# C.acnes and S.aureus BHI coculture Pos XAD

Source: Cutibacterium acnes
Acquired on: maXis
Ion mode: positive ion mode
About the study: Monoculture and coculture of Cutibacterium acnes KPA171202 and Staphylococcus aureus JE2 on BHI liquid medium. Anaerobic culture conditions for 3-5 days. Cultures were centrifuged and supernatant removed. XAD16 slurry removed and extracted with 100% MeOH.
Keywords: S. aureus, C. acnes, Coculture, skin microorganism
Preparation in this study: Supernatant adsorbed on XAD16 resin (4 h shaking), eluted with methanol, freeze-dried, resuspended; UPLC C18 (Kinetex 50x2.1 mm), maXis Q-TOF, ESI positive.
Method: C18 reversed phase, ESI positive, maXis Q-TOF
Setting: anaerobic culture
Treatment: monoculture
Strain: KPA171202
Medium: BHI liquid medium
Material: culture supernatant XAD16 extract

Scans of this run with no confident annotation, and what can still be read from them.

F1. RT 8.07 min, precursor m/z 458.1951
116.0667/5
130.0623/3
154.0510/7
170.0596/7
183.1464/12
184.0743/4
184.1474/5
185.0635/3
202.0552/11 "C11H10N2S+•"
215.0782/3
229.1533/100 "C11H21N2O3+"
230.1563/10
253.1134/4
257.0866/4
Interpretation: Ion formula probably C20H32N3O7S+.

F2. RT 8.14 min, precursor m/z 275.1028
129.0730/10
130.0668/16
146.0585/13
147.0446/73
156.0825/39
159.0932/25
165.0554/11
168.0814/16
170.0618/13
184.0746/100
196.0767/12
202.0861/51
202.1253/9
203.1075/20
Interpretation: Low-mass fragments fit 168.0814 C12H10N+.

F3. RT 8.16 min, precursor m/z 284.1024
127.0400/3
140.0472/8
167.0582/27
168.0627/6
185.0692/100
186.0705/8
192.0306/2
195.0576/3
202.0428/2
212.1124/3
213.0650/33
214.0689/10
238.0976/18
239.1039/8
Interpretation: Ion formula probably C15H14N3O3+. A better scan would help confirm this.

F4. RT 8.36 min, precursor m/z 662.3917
120.0831/10
159.0912/7 "C10H11N2+"
176.1445/29
195.1112/12
217.1378/5
229.1538/12 "C11H21N2O3+"
230.1109/6
263.1372/75
264.1434/11
337.2206/5 "C17H29N4O3+"
360.1895/100 "C19H26N3O4+"
361.1906/15
388.1432/5
660.2491/5
Interpretation: Ion formula probably C37H52N5O6+.

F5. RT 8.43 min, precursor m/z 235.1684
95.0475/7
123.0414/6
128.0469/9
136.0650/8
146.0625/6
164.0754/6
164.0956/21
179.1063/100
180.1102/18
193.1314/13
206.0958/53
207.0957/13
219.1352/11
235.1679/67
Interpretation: [M+H]+ of C15H22O2, probably 3,5-Ditert-butyl-4-hydroxybenzaldehyde, CC(C)(C)c1cc(C=O)cc(C(C)(C)C)c1O.

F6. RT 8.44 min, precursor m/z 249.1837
124.0876/5
125.0721/5
137.0597/20 "C8H9O2+"
138.0697/5
157.0798/4
167.0852/4
175.1111/4 "C12H15O+ (loss of C4H10O)"
176.1199/4
177.0905/7 "C11H13O2+ (loss of C5H12)"
190.0426/3
193.1215/100 "C12H17O2+ (loss of C4H8)"
194.1226/13
205.1062/4
249.1823/33 "C16H25O2+ precursor"
Interpretation: Ion formula probably C16H25O2+. A better scan would help confirm this.
Candidates for C16H24O2 [M+H]+, with the chance of each: 3',5'-Bis(tert-butyl)-4'-hydroxyacetophenone, CC(=O)c1cc(C(C)(C)C)c(O)c(C(C)(C)C)c1, p=0.12 | 2,2-dimethyl-6-pentyl-3,4-dihydrochromen-5-ol, CCCCCc1ccc2c(c1O)CCC(C)(C)O2, p=0.04 | 2,2,4,5-tetramethyl-8-propyl-3,4-dihydrochromen-7-ol, CCCc1c(O)cc(C)c2c1OC(C)(C)CC2C, p=0.03 | not listed, p=0.81

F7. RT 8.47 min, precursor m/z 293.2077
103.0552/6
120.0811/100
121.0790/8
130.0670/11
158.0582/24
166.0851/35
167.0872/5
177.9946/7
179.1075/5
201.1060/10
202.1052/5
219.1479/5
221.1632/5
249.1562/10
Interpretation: No confident match or formula.

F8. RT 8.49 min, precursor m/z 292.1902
103.0536/11 "C8H7+"
109.1022/3
120.0806/100 "C8H10N+"
121.0818/12
130.0638/7 "C9H8N+"
131.0481/6 "C9H7O+"
149.0571/4
158.0577/12
159.0634/3
166.0880/17
193.1333/3
201.1040/7
247.1043/7
249.1614/4
Interpretation: Likely formula C17H25NO3 ([M+H]+, ion C17H26NO3+). Likely class: Carboxylic acids and derivatives. A better scan would help confirm this.

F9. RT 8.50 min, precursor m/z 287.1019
103.0547/13 "C8H7+"
110.0703/24
112.0396/39 "C5H6NO2+"
113.0361/8
116.0705/7 "C5H10NO2+"
120.0799/100 "C8H10N+"
121.0837/18
140.0337/37 "C6H6NO3+"
178.1327/13
223.0851/19 "C14H11N2O+ (loss of CH2O2 + H2O)"
223.1538/21
224.0871/8
241.0968/43 "C14H13N2O2+ (loss of CH2O2)"
251.1507/14
Interpretation: [M+H]+ of C15H14N2O4; best candidate, uncertain: O=C(NC(Cc1ccccc1)C(=O)O)c1ncccc1O. Likely class: Carboxylic acids and derivatives.
Candidates for C15H14N2O4 [M+H]+, with the chance of each: O=C(NC(Cc1ccccc1)C(=O)O)c1ncccc1O, p=0.57 | not listed, p=0.43

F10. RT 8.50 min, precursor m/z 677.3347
170.0581/6
199.0191/9
211.1362/5
227.1183/5
229.1571/13
230.1134/5
244.1290/10
339.2471/10
340.2517/6
361.0691/8
472.3021/12
515.2789/100 "C24H44NaO10+"
516.2842/24
677.3376/96 "C30H54NaO15+ precursor"
Interpretation: Likely formula C30H54O15 ([M+Na]+, ion C30H54NaO15+). A better scan would help confirm this.

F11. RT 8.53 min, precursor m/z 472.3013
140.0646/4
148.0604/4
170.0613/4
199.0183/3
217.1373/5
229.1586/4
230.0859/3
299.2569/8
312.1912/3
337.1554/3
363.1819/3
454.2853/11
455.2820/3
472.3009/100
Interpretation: The ion is C26H43NNaO5+. Another ion of the same compound would help confirm this.

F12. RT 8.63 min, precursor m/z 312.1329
98.0957/5 "C6H12N+"
140.0502/4
167.0599/21 "C11H7N2+"
185.0364/5
185.0696/100 "C11H9N2O+"
186.0743/14
194.0716/5 "C12H8N3+"
213.0669/34
214.0683/6
248.1173/19 "C16H14N3+ (loss of CH2O2 + H2O)"
249.1221/5
266.1280/67 "C16H16N3O+ (loss of CH2O2)"
267.1354/12 "C16H17N3O+•"
312.1323/5 "C17H18N3O3+ precursor"
Interpretation: [M+H]+ of C17H17N3O3; best candidate, uncertain: CC(C)C(NC(=O)c1cc2c(cn1)[nH]c1ccccc12)C(=O)O.
Candidates for C17H17N3O3 [M+H]+, with the chance of each: CC(C)C(NC(=O)c1cc2c(cn1)[nH]c1ccccc12)C(=O)O, p=0.56 | CC(C)C(NC(=O)c1nccc2c1[nH]c1ccccc12)C(=O)O (in silico), p=0.05 | not listed, p=0.39

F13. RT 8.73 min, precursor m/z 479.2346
123.1152/21
141.0159/28 "C4H6NaO4+"
174.1285/42
188.1447/43
263.1247/100
264.1300/15
287.2092/13
310.1257/30
311.1308/10
385.2333/22 "C19H33N2O6+ (loss of C3H3NaO2)"
386.2406/10 "C19H34N2O6+•"
432.2091/16
434.2123/11 "C21H33NNaO7+ (loss of CH3NO)"
479.2342/11 "C22H36N2NaO8+ precursor"
Interpretation: Ion formula probably C22H36N2NaO8+. A better scan would help confirm this.

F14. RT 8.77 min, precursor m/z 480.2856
120.0828/12
174.1244/72
175.1339/8
188.1410/100
189.1471/13
195.1397/7
263.1183/7 "C17H15N2O+"
287.2146/27
315.2056/7 "C19H27N2O2+"
339.2698/8
408.1895/11 "C23H26N3O4+ (loss of C5H12)"
432.2045/12
434.2055/13
477.3168/7
Interpretation: Ion formula probably C28H38N3O4+. A better scan would help confirm this.

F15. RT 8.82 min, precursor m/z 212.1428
98.0602/8
120.0803/90 "C8H10N+ (loss of C7H8)"
121.0829/15
126.0759/6
128.0543/6
134.0989/8
135.1071/6
140.0686/6
169.0872/16 "C12H11N+•"
170.0944/36
171.0996/7
180.1042/7
185.0719/15
212.1420/100 "C15H18N+ precursor"
Interpretation: [M+H]+ of C15H17N; best candidate, uncertain: N-phenyl-4-propan-2-ylaniline, CC(C)c1ccc(Nc2ccccc2)cc1. Likely class: Benzene and substituted derivatives. A better scan would help confirm this.
Candidates for C15H17N [M+H]+, with the chance of each: N-phenyl-4-propan-2-ylaniline, CC(C)c1ccc(Nc2ccccc2)cc1, p=0.51 | not listed, p=0.49
